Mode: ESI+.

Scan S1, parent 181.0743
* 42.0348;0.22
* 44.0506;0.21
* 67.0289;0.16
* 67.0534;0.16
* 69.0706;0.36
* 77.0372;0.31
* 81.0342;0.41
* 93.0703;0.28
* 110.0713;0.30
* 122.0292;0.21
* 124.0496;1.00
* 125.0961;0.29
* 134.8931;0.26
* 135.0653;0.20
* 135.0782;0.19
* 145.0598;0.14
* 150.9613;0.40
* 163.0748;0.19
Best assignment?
Small ions: 69.0706 C5H9+, 67.0289 C3H3N2+, 44.0506 C2H6N+, 42.0348 C2H4N+.

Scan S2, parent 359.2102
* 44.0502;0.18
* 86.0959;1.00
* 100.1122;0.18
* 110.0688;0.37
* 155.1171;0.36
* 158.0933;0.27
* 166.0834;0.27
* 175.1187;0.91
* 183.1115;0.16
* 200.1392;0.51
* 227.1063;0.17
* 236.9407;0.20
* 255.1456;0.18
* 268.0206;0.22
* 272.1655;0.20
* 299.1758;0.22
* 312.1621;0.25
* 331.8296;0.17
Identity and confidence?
Candidate ion formulas, none certain: C16H31N4O3S+ (78% of fragment height). Small ions: 100.1122 C6H14N+, 86.0959 C5H12N+, 44.0502 C2H6N+.

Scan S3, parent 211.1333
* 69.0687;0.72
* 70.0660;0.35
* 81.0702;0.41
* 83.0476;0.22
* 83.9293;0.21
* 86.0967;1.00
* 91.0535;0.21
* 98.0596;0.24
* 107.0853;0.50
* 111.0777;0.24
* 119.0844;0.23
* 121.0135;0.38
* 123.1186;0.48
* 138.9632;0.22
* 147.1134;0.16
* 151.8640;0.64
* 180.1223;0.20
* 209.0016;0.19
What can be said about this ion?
Small ions: 107.0853 C8H11+, 86.0967 C5H12N+, 81.0702 C6H9+, 69.0687 C5H9+.

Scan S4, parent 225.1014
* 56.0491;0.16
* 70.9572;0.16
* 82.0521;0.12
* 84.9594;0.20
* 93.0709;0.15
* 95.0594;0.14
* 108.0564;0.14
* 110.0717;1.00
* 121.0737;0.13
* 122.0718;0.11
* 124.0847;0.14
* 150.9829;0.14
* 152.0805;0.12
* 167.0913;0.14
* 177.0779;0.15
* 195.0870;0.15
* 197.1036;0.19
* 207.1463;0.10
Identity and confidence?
Tentative composition C14H13N2O+.

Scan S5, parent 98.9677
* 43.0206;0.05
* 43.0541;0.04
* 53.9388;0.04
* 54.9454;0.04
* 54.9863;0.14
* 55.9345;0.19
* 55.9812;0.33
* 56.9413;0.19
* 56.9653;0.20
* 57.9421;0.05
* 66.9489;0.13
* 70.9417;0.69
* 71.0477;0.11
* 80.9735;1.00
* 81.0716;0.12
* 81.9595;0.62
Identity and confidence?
Reads as inorganic or metal-containing ion.

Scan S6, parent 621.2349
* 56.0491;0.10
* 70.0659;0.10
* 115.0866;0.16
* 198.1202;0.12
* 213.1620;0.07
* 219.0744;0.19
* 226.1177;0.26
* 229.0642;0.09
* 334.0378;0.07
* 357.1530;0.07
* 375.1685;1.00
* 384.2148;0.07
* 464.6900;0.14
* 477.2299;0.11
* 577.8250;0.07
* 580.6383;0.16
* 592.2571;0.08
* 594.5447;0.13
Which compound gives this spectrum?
Tentatively CCOc1c2c(c(OCC)c3ncccc13)CN(c1ccc(CS(=O)(=O)NC(=O)Cc3ccccc3OC)cc1C)C2=O or a related isomer (C32H33N3O7S, [M+NH4]+).
Candidates for C32H33N3O7S [M+NH4]+, with the chance of each: CCOc1c2c(c(OCC)c3ncccc13)CN(c1ccc(CS(=O)(=O)NC(=O)Cc3ccccc3OC)cc1C)C2=O 0.40; none of these 0.60

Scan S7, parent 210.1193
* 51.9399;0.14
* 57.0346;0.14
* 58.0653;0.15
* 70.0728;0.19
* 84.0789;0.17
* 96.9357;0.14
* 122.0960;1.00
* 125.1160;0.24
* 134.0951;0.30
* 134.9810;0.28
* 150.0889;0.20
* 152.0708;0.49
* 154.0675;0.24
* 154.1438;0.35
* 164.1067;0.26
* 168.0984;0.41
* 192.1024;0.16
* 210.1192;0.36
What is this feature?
No confident match or formula.

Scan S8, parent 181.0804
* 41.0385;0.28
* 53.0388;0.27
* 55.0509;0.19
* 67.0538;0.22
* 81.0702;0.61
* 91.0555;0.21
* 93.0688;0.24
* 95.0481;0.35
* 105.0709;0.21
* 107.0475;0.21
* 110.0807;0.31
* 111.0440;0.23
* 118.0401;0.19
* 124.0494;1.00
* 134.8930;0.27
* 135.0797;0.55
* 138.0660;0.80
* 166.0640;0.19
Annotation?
Small ions: 105.0709 C8H9+, 81.0702 C6H9+, 67.0538 C5H7+, 53.0388 C4H5+, 41.0385 C3H5+.

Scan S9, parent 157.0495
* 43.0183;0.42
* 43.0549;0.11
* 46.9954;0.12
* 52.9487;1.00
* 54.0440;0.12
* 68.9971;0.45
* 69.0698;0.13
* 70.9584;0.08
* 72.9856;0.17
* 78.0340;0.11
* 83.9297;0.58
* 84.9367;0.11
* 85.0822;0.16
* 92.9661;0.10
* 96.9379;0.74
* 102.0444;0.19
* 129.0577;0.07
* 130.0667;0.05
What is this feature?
Small ions: 78.0340 C5H4N+, 69.0698 C5H9+, 43.0549 C3H7+, 43.0183 C2H3O+.

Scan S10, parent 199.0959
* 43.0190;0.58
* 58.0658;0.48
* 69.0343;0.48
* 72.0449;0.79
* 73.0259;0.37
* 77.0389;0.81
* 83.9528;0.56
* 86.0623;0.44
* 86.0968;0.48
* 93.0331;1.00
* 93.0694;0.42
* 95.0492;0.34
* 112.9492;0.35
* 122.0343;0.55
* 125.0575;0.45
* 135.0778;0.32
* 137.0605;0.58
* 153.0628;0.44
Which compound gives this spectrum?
Small ions: 93.0694 C7H9+, 77.0389 C6H5+, 69.0343 C4H5O+, 58.0658 C3H8N+, 43.0190 C2H3O+.

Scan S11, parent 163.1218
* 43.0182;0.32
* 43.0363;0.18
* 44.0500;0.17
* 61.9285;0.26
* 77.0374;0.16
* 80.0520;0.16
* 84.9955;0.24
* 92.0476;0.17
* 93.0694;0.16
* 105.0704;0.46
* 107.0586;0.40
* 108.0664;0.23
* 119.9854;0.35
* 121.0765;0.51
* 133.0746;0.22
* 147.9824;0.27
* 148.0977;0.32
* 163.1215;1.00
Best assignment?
Tentative composition C10H15N2+.

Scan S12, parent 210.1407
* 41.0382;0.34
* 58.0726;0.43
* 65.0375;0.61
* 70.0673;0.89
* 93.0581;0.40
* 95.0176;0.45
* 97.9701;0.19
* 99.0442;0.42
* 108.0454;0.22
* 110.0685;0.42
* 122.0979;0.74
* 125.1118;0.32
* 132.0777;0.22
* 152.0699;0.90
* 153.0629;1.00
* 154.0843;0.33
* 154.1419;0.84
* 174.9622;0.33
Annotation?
No confident match or formula.

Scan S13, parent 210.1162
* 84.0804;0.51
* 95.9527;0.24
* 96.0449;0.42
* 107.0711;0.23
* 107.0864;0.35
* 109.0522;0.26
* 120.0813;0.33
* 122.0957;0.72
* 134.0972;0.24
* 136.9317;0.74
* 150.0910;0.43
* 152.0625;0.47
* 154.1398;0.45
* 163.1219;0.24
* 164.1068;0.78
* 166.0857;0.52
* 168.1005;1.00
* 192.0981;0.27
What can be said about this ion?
Unassigned.

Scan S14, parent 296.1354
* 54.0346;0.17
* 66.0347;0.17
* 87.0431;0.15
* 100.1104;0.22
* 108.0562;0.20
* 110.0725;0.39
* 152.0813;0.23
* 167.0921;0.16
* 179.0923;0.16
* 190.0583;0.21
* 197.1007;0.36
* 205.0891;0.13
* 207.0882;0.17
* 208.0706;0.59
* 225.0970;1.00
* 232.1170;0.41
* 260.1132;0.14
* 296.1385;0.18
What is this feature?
Tentative composition C12H18N5O4+. This scan alone may not settle the call.
Candidates for C12H19N5O5 [M+H-H2O]+, with the chance of each: CC(NC(=O)C(Cc1cnc[nH]1)NC(=O)C(N)CO)C(=O)O 0.20; none of these 0.80

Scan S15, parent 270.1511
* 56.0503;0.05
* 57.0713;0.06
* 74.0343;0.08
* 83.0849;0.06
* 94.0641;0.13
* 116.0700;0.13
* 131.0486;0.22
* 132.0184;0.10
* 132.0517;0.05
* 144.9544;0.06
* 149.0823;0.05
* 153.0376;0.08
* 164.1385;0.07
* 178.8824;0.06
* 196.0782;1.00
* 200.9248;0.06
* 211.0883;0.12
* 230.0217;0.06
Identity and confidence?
Candidate ion formulas, none certain: C14H24NO2S+ (54% of fragment height). Top candidate: [M+H]+ of C14H23NO2S. Small ions: 116.0700 C5H10NO2+, 83.0849 C6H11+, 56.0503 C3H6N+.

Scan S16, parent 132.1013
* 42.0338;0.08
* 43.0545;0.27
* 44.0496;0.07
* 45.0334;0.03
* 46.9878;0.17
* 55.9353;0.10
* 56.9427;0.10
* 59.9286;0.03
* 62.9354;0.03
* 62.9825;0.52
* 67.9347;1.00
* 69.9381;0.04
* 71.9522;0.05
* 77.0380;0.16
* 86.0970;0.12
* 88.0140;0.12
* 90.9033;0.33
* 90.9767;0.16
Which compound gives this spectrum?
Neutral losses: CH2O2 to 86.0970. Small ions: 86.0970 C5H12N+, 44.0496 C2H6N+, 43.0545 C3H7+, 42.0338 C2H4N+.

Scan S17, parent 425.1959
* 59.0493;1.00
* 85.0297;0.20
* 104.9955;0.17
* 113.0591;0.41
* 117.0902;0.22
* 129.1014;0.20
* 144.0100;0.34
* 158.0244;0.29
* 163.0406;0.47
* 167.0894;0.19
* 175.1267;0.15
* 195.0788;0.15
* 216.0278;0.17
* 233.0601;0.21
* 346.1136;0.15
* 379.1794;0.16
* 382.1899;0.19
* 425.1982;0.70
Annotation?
Neutral losses: HNCO to 382.1899. Small ions: 59.0493 C3H7O+.

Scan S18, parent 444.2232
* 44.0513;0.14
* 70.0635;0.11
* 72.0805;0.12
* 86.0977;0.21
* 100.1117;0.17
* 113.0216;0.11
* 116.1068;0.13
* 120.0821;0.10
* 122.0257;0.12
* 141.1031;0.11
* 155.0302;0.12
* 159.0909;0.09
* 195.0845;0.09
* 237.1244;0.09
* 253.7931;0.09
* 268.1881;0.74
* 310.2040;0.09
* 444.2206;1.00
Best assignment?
Small ions: 159.0909 C10H11N2+, 141.1031 C7H13N2O+, 100.1117 C6H14N+, 72.0805 C4H10N+.

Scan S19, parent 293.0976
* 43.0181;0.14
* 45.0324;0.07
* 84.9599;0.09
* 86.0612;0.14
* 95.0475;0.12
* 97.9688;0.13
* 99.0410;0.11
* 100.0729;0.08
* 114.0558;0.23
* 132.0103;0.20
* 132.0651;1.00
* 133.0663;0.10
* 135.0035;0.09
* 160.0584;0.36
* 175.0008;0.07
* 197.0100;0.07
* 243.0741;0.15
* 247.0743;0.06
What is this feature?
Tentatively EDTA, O=C(O)CN(CCN(CC(=O)O)CC(=O)O)CC(=O)O (C10H16N2O8, [M+H]+). Likely class: Carboxylic acids and derivatives.
Candidates for C10H16N2O8 [M+H]+, with the chance of each: EDTA, O=C(O)CN(CCN(CC(=O)O)CC(=O)O)CC(=O)O 0.62; none of these 0.38

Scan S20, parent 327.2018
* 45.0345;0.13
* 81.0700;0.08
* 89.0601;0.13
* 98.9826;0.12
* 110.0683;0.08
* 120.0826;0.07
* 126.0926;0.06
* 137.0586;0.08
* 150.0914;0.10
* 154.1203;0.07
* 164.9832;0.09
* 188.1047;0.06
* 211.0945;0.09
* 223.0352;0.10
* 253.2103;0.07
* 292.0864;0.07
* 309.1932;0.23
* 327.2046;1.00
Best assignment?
Candidate ion formulas, none certain: C15H27N4O4+ (57% of fragment height). Small ions: 89.0601 C4H9O2+, 81.0700 C6H9+, 45.0345 C2H5O+.

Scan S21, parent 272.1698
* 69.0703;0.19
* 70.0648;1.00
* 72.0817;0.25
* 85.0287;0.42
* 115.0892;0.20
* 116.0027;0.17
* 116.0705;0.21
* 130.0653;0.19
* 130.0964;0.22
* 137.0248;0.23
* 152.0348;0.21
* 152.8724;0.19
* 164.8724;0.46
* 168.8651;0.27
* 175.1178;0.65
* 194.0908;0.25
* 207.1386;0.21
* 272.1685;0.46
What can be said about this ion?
Small ions: 130.0964 C5H12N3O+, 116.0705 C5H10NO2+, 85.0287 C4H5O2+, 72.0817 C4H10N+, 70.0648 C4H8N+.

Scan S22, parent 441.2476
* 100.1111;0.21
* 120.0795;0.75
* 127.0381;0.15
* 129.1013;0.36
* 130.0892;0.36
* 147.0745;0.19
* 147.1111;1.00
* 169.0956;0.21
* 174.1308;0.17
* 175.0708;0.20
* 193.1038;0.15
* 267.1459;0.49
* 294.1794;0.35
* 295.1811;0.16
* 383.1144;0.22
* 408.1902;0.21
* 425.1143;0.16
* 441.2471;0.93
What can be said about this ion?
Tentative composition C24H33N4O4+.

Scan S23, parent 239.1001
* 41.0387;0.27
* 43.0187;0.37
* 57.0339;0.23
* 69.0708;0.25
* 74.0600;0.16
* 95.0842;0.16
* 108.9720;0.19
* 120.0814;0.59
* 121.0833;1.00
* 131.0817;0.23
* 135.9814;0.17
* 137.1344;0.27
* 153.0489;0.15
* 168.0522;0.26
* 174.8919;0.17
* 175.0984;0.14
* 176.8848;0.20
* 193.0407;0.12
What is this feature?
Small ions: 74.0600 C3H8NO+, 69.0708 C5H9+, 57.0339 C3H5O+, 43.0187 C2H3O+, 41.0387 C3H5+.

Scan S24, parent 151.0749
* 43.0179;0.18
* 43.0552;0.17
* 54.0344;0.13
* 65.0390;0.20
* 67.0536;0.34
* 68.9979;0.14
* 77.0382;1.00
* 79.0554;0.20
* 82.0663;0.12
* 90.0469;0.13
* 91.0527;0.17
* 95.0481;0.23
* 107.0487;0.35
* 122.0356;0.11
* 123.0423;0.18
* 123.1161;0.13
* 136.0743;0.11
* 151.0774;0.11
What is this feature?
Ion C9H11O2+, likely [M+H]+ of C9H10O2; structure open.

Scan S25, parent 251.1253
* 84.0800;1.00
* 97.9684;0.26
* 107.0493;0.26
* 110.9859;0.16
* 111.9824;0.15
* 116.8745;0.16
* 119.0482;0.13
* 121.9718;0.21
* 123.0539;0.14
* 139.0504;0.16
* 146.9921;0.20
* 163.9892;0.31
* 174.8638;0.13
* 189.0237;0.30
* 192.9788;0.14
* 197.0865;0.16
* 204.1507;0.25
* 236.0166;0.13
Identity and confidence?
Small ions: 84.0800 C5H10N+.

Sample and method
Species: Homo sapiens
Acquired on: 6545 Q-TOF LC/MS
Title: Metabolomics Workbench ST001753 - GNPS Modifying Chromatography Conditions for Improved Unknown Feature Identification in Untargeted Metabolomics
Keywords: GNPS
